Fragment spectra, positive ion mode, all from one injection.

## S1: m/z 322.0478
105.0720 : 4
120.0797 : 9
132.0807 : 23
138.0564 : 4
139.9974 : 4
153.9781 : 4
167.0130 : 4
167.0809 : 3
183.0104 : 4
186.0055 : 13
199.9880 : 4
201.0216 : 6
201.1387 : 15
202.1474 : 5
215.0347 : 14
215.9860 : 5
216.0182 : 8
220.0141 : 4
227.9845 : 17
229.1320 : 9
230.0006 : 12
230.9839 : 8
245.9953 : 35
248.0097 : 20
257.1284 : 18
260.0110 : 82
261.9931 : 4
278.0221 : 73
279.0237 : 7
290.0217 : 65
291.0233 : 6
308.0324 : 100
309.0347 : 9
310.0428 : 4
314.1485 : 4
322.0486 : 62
Losses from the precursor: CH4O to 290.0217. Tentative formulas, best first: C13H12N3O5S+ (score 0.33, explains 82%). Observed at 3.8 min.

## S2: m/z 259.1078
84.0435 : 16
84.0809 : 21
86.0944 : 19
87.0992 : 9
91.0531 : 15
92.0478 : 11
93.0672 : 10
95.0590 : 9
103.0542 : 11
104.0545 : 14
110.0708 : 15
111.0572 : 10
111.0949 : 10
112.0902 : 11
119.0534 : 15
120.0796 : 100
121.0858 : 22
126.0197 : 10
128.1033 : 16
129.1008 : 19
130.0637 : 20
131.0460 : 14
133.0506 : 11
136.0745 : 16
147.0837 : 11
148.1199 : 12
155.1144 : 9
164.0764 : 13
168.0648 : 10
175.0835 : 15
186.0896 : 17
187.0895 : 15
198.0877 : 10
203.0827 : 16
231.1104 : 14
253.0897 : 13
Best ion formula, uncertain: C14H15N2O3+. This ion alone may not settle the call. Observed at 2.3 min.
Peak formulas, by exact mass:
- m/z 231.1104 C13H15N2O2+ (CO lost)
- m/z 203.0827 C11H11N2O2+ (C3H4O lost)
- m/z 186.0896 C12H12NO+ (C2H3NO2 lost)
- m/z 168.0648 C8H10NO3+ (C6H5N lost)
- m/z 136.0745 C8H10NO+
- m/z 131.0460 C4H7N2O3+
- m/z 130.0637 C9H8N+
- m/z 126.0197 C5H4NO3+
- m/z 120.0796 C8H10N+
- m/z 111.0572 C5H7N2O+
- m/z 103.0542 C8H7+
- m/z 95.0590 C5H7N2+
- m/z 93.0672 C2H9N2O2+
- m/z 92.0478 C6H6N+
- m/z 91.0531 C7H7+
- m/z 84.0809 C5H10N+
- m/z 84.0435 C4H6NO+

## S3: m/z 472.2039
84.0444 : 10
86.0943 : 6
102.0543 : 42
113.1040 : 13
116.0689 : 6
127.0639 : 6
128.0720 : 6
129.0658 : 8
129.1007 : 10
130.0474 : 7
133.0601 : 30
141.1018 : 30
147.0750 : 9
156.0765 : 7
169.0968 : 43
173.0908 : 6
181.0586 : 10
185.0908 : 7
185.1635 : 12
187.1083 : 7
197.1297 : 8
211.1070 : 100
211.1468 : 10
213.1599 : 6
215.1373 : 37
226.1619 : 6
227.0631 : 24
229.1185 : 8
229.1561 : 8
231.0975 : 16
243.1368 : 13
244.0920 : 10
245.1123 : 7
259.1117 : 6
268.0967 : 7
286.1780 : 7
Fragments with one fitting formula: 147.0750 C5H11N2O3+, 116.0689 C5H10NO2+, 102.0543 C4H8NO2+. Observed at 2.3 min.

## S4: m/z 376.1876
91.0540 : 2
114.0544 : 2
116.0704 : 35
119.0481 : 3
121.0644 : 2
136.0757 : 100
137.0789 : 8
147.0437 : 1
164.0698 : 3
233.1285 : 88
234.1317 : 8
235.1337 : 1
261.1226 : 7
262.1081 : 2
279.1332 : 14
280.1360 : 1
Tentatively Pro-Tyr-Pro, O=C(NC(Cc1ccc(O)cc1)C(=O)N1CCCC1C(=O)O)C1CCCN1 or a related isomer (C19H25N3O5, [M+H]+). Observed at 2.3 min.
Peak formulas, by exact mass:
- m/z 279.1332 C14H19N2O4+ (C5H7NO lost)
- m/z 261.1226 C14H17N2O3+
- m/z 233.1285 C13H17N2O2+
- m/z 136.0757 C8H10NO+
- m/z 116.0704 C5H10NO2+
Chance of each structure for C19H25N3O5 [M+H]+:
- Pro-Tyr-Pro, O=C(NC(Cc1ccc(O)cc1)C(=O)N1CCCC1C(=O)O)C1CCCN1 0.64
- Tyr-Pro-Pro, NC(Cc1ccc(O)cc1)C(=O)N1CCCC1C(=O)N1CCCC1C(=O)O 0.08
- not listed 0.28

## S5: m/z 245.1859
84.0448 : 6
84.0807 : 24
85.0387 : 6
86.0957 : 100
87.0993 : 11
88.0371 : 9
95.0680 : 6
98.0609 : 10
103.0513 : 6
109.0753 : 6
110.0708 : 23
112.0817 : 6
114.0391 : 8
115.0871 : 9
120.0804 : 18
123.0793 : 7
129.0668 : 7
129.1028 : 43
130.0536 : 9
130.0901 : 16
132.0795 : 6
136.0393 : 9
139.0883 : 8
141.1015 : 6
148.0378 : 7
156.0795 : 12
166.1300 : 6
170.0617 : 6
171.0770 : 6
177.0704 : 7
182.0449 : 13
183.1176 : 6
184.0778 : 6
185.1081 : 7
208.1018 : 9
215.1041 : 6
C12H25N2O3+; most likely C12H24N2O3 as [M+H]+. No structure assigned. Observed at 2.5 min.
Peak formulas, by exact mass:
- m/z 141.1015 C7H13N2O+
- m/z 132.0795 C9H10N+
- m/z 129.1028 C6H13N2O+
- m/z 129.0668 C5H9N2O2+
- m/z 123.0793 C8H11O+
- m/z 120.0804 C8H10N+
- m/z 115.0871 C5H11N2O+
- m/z 109.0753 C6H9N2+
- m/z 103.0513 C3H7N2O2+
- m/z 98.0609 C5H8NO+
- m/z 86.0957 C5H12N+
- m/z 85.0387 C3H5N2O+
- m/z 84.0807 C5H10N+
- m/z 84.0448 C4H6NO+

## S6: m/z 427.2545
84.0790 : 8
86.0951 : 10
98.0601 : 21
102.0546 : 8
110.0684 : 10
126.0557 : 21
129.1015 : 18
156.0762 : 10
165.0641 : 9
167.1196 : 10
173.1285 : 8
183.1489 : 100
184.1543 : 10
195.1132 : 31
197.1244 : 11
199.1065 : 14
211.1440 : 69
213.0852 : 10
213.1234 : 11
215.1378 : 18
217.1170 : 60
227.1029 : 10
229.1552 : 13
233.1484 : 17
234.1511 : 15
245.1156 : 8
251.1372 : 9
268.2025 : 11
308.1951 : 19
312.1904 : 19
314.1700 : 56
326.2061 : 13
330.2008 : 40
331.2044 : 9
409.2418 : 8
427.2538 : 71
Best ion formula, uncertain: C20H35N4O6+. Observed at 2.4 min.
Peak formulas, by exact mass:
- m/z 427.2538 precursor
- m/z 409.2418 C20H33N4O5+ (H2O lost)
- m/z 330.2008 C15H28N3O5+ (C5H7NO lost)
- m/z 326.2061 C16H28N3O4+
- m/z 314.1700 C14H24N3O5+
- m/z 312.1904 C15H26N3O4+
- m/z 308.1951 C16H26N3O3+
- m/z 268.2025 C14H26N3O2+
- m/z 245.1156 C10H17N2O5+
- m/z 234.1511 C14H20NO2+
- m/z 233.1484 C10H21N2O4+
- m/z 229.1552 C11H21N2O3+
- m/z 227.1029 C10H15N2O4+
- m/z 217.1170 C9H17N2O4+
- m/z 215.1378 C10H19N2O3+
- m/z 213.1234 C10H17N2O3+
- m/z 211.1440 C11H19N2O2+
- m/z 199.1065 C9H15N2O3+
- m/z 197.1244 C5H17N4O4+
- m/z 195.1132 C10H15N2O2+
- m/z 183.1489 C10H19N2O+
- m/z 173.1285 C8H17N2O2+
- m/z 167.1196 C9H15N2O+
- m/z 165.0641 C8H9N2O2+
- m/z 156.0762 C6H10N3O2+
- m/z 129.1015 C6H13N2O+
- m/z 126.0557 C6H8NO2+
- m/z 102.0546 C4H8NO2+
- m/z 98.0601 C5H8NO+
- m/z 86.0951 C5H12N+
- m/z 84.0790 C5H10N+

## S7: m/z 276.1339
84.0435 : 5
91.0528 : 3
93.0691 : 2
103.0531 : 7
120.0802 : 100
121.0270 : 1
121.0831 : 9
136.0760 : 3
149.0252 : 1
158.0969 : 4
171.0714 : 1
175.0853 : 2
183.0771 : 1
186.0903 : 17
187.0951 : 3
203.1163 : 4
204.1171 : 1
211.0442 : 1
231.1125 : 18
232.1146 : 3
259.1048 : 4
Tentatively Cyclo(S-Phe-S-Gln), NC(=O)CCC1NC(=O)C(Cc2ccccc2)NC1=O or a related isomer (C14H17N3O3, [M+H]+). Likely class: Carboxylic acids and derivatives. Observed at 2.3 min.
Peak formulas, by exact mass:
- m/z 231.1125 C13H15N2O2+ (CH3NO lost)
- m/z 186.0903 C12H12NO+ (C2H6N2O2 lost)
- m/z 120.0802 C8H10N+
- m/z 103.0531 C8H7+
- m/z 84.0435 C4H6NO+
Chance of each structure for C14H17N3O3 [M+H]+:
- Cyclo(S-Phe-S-Gln), NC(=O)CCC1NC(=O)C(Cc2ccccc2)NC1=O 0.66
- not listed 0.34

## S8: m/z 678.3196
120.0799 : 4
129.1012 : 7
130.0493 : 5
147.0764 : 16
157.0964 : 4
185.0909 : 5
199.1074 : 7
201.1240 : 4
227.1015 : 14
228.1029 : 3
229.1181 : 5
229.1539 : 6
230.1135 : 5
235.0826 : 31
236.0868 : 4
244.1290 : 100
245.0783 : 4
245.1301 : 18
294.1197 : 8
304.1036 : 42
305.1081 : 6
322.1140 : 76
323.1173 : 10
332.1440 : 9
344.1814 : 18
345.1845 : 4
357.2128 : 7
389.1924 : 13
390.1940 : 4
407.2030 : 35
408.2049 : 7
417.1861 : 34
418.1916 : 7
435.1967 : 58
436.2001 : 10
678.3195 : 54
Best ion formula, uncertain: C29H44N9O10+. Observed at 2.6 min.
Peak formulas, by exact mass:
- m/z 678.3195 precursor
- m/z 147.0764 C5H11N2O3+
- m/z 130.0493 C5H8NO3+

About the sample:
Source given for the study: environmental samples
Acquired on: maXis
Preparation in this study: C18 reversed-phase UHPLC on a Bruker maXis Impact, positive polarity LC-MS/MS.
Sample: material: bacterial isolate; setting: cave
Study: Cave Bacteria Metabolic Profiling
Repository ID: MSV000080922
